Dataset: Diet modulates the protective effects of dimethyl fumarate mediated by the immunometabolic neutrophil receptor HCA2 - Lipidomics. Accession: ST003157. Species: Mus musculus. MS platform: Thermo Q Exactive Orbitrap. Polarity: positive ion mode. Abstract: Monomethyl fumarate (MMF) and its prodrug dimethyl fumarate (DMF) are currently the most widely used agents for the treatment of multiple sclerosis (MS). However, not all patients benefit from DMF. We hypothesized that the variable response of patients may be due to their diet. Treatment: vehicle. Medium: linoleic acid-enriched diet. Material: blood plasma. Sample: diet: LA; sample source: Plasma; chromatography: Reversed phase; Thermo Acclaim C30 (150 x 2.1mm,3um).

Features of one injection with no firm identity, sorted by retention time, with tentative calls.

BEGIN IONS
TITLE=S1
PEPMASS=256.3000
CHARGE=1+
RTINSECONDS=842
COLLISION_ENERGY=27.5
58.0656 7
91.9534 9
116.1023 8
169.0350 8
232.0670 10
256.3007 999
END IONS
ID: Ion formula probably C17H38N+.

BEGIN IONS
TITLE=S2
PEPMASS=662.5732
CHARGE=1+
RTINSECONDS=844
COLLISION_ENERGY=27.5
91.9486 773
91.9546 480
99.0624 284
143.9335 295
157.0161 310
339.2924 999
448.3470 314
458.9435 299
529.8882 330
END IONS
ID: Ion formula probably C41H76NO5+. Some main peaks are unassigned, so the spectrum may be mixed.

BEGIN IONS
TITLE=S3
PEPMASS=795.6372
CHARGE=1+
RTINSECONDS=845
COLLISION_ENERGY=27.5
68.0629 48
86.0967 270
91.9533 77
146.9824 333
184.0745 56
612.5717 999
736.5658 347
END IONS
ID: Probably SM 39:1;O2, C44H89N2O6P, as [M+Na]+.
Annotated peaks: m/z 86.0967 C5H12N+; m/z 146.9824 C2H5NaO4P+; m/z 736.5658 C41H80NNaO6P+ loss of C3H9N

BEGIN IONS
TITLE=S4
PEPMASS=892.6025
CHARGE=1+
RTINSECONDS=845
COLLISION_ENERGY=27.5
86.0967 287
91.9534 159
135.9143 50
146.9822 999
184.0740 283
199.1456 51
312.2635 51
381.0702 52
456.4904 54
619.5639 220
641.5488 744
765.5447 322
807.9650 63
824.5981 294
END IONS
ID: Ion formula probably C48H88NNaO10P+. Another ion of the same compound would help confirm this.
Annotated peaks: m/z 86.0967 C5H12N+; m/z 146.9822 C2H5NaO4P+

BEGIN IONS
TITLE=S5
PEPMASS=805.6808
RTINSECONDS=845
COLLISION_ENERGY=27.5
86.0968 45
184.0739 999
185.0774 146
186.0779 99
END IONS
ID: Ion formula probably C45H94N2O7P+. The spectrum may be mixed.
Annotated peaks: m/z 86.0968 C5H12N+; m/z 184.0739 C5H15NO4P+

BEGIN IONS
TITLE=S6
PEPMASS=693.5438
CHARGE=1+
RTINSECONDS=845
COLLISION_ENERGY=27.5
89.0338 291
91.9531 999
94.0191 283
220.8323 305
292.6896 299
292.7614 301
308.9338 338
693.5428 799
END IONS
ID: Likely inorganic or metal-containing ion.

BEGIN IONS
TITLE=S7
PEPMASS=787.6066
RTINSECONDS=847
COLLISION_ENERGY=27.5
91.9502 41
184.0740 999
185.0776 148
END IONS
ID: Ion formula C44H85NO8P+; adduct and structure open. What was isolated is the M+1 isotope of that ion.

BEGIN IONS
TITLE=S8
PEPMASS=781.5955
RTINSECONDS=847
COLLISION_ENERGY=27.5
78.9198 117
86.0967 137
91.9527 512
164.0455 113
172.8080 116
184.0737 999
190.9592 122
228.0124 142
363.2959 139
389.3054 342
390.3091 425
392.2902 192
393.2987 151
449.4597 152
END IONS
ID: Ion formula C45H83NO7P+; adduct and structure open. What was isolated is the M+1 isotope of that ion.

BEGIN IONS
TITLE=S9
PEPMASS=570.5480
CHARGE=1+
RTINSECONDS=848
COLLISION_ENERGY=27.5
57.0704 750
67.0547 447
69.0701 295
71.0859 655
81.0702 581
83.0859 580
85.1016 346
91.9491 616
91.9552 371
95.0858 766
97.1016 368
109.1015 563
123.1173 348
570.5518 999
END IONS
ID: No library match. Ranked ion formulas (unconfirmed): C35H72NO4+, score 0.29. Low-mass fragments fit 123.1173 C9H15+, 109.1015 C8H13+, 97.1016 C7H13+, 95.0858 C7H11+, 85.1016 C6H13+, 83.0859 C6H11+, 81.0702 C6H9+, 71.0859 C5H11+, 69.0701 C5H9+, 67.0547 C5H7+, 57.0704 C4H9+.

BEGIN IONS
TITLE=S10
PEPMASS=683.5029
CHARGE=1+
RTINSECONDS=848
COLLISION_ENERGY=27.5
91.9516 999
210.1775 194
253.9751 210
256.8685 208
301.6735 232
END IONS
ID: Ion formula probably C41H72KO5+. Another ion of the same compound would help confirm this. Some main peaks are unassigned, so the spectrum may be mixed.

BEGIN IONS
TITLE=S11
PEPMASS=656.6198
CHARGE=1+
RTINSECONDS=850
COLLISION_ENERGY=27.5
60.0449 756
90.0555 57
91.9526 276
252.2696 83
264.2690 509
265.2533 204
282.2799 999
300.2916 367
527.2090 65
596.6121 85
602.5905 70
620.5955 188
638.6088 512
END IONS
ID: Tentatively the lipid Cer 40:0;O4 (C40H81NO5, [M+H]+).
Annotated peaks: m/z 60.0449 C2H6NO+; m/z 90.0555 C3H8NO2+; m/z 252.2696 C17H34N+; m/z 264.2690 C18H34N+; m/z 265.2533 C18H33O+; m/z 282.2799 C18H36NO+; m/z 300.2916 C18H38NO2+; m/z 602.5905 C40H76NO2+ loss of 3 H2O; m/z 620.5955 C40H78NO3+ loss of 2 H2O; m/z 638.6088 C40H80NO4+ loss of H2O

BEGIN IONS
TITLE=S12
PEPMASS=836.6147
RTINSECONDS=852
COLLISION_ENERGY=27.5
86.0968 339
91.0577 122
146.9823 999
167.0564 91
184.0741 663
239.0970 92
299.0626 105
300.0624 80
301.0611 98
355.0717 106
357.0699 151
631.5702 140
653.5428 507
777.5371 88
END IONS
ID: Ion formula probably C48H87NO8P+. This scan alone may not settle the call.
Annotated peaks: m/z 86.0968 C5H12N+; m/z 184.0741 C5H15NO4P+; m/z 300.0624 C12H15NO6P+; m/z 301.0611 C16H14O4P+; m/z 631.5702 C41H75O4+

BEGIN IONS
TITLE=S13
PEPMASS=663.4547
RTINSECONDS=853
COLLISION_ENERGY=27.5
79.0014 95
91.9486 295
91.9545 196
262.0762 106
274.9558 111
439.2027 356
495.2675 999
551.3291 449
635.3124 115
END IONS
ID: [M+H]+ of C42H63O4P; probably Tris(2,4-di-tert-butylphenyl)phosphate, CC(C)(C)c1ccc(OP(=O)(Oc2ccc(C(C)(C)C)cc2C(C)(C)C)Oc2ccc(C(C)(C)C)cc2C(C)(C)C)c(C(C)(C)C)c1 or a near isomer.
Annotated peaks: m/z 439.2027 C26H32O4P+; m/z 495.2675 C30H40O4P+; m/z 551.3291 C34H48O4P+
Chance of each structure for C42H63O4P [M+H]+: Tris(2,4-di-tert-butylphenyl)phosphate, CC(C)(C)c1ccc(OP(=O)(Oc2ccc(C(C)(C)C)cc2C(C)(C)C)Oc2ccc(C(C)(C)C)cc2C(C)(C)C)c(C(C)(C)C)c1: 0.37; tris(3,5-ditert-butylphenyl) phosphate, CC(C)(C)c1cc(OP(=O)(Oc2cc(C(C)(C)C)cc(C(C)(C)C)c2)Oc2cc(C(C)(C)C)cc(C(C)(C)C)c2)cc(C(C)(C)C)c1: 0.07; none of these: 0.56

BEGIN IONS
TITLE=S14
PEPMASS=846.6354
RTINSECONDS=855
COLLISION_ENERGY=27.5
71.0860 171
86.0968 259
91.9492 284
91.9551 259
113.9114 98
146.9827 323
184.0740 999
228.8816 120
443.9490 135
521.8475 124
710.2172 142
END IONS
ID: Tentatively the lipid PC O-42:7 (C50H88NO7P, [M+H]+).
Annotated peaks: m/z 71.0860 C5H11+; m/z 86.0968 C5H12N+; m/z 184.0740 C5H15NO4P+

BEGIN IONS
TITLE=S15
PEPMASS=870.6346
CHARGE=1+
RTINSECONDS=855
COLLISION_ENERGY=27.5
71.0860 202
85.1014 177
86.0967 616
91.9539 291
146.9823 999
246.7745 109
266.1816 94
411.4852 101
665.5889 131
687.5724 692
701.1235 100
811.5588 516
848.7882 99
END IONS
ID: Probably PC O-42:6, C50H90NO7P, as [M+Na]+. Another ion of the same compound would help confirm this.
Annotated peaks: m/z 71.0860 C5H11+; m/z 85.1014 C6H13+; m/z 86.0967 C5H12N+; m/z 146.9823 C2H5NaO4P+; m/z 811.5588 C47H81NaO7P+ loss of C3H9N

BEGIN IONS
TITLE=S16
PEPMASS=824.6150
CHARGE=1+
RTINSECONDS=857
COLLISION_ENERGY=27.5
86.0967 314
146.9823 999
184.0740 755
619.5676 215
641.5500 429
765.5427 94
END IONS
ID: Ion formula probably C45H88NNaO8P+.
Annotated peaks: m/z 86.0967 C5H12N+; m/z 146.9823 C2H5NaO4P+; m/z 765.5427 C42H79NaO8P+ loss of C3H9N

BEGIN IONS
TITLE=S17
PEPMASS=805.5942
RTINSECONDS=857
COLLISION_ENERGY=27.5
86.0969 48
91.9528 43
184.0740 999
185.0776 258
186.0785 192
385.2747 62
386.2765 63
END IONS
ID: Ion formula probably C47H83NO7P+. The spectrum may be mixed.

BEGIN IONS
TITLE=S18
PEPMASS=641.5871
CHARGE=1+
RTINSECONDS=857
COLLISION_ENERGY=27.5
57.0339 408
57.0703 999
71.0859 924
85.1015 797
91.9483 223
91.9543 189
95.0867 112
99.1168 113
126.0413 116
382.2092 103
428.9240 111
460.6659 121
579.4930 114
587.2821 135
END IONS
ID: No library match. Ranked ion formulas (unconfirmed): C43H77O3+, score 0.73. Top candidate: [M+H]+ of C43H76O3. If C43H77O3+: fragment formulas: 99.1168 C7H15+, 95.0867 C7H11+, 85.1015 C6H13+, 71.0859 C5H11+, 57.0703 C4H9+, 57.0339 C3H5O+.

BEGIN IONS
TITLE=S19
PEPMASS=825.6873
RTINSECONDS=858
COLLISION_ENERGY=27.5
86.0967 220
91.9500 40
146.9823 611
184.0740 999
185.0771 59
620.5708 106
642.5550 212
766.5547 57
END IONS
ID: Tentatively the lipid SM 43:3;O2 (C48H93N2O6P, [M+H]+). The spectrum may be mixed.
Annotated peaks: m/z 86.0967 C5H12N+; m/z 184.0740 C5H15NO4P+; m/z 620.5708 C36H79NO4P+

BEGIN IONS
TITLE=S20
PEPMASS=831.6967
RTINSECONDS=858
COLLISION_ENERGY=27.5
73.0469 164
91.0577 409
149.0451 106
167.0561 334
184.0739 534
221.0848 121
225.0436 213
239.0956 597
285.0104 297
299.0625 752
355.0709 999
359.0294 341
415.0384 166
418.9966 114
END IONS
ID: Likely siloxane background ion. The spectrum may be mixed.

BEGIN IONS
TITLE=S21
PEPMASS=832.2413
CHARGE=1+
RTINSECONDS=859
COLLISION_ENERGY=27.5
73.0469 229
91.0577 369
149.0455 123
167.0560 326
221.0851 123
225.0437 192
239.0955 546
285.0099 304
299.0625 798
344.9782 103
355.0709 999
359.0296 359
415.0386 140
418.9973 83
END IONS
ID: Likely siloxane background ion.

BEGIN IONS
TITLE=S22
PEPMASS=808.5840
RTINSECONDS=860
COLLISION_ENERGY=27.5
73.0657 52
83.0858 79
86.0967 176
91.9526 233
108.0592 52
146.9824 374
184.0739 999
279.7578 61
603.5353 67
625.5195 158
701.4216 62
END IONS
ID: Ion formula C46H83NO8P+; adduct and structure open. This scan alone may not settle the call.
Annotated peaks: m/z 73.0657 C4H9O+; m/z 83.0858 C6H11+; m/z 86.0967 C5H12N+; m/z 184.0739 C5H15NO4P+; m/z 603.5353 C39H71O4+

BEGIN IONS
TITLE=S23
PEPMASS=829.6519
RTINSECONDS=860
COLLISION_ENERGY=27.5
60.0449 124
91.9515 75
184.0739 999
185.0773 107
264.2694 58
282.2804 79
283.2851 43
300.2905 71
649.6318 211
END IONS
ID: Ion formula probably C47H91NO8P+. The spectrum may be mixed.

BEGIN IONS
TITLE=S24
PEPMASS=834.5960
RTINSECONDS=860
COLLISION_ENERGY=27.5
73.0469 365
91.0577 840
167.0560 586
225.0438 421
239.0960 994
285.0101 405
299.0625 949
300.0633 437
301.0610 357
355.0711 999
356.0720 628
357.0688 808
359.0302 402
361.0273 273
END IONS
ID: Ion formula probably C48H85NO8P+. This scan alone may not settle the call. The spectrum may be mixed.

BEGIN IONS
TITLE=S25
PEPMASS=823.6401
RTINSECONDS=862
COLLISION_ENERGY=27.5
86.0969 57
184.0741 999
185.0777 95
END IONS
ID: Probably PC O-40:5, C48H88NO7P, as [M+H]+. What was isolated is the M+1 isotope of that ion.

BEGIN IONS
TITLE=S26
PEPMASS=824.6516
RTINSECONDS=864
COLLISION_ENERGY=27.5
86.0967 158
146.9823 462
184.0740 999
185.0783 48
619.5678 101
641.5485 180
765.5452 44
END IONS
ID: Ion formula probably C48H91NO7P+. The call may need more than this one scan. The spectrum may be mixed.
Annotated peaks: m/z 86.0967 C5H12N+; m/z 184.0740 C5H15NO4P+; m/z 619.5678 C40H75O4+; m/z 641.5485 C42H73O4+

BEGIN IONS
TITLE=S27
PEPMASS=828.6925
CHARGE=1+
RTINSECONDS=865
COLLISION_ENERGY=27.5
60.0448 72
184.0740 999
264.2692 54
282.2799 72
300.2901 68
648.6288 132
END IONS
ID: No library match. No formula scored well. Precursor loses C6H12O6 to 648.6288. Low-mass fragments fit 60.0448 C2H6NO+.

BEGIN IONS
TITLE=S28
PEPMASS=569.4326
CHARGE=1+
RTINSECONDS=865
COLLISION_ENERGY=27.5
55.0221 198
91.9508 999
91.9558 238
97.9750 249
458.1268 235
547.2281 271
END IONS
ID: Ion formula C35H62KO3+; adduct and structure open. Another ion of the same compound would help confirm this. Some main peaks are unassigned, so the spectrum may be mixed.

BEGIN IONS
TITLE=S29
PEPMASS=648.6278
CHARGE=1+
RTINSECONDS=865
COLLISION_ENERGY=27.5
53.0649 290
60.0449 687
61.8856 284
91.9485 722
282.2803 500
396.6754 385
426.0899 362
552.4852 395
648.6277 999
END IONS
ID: Ion formula C42H82NO3+; adduct and structure open. This scan alone may not settle the call. Some main peaks are unassigned, so the spectrum may be mixed.
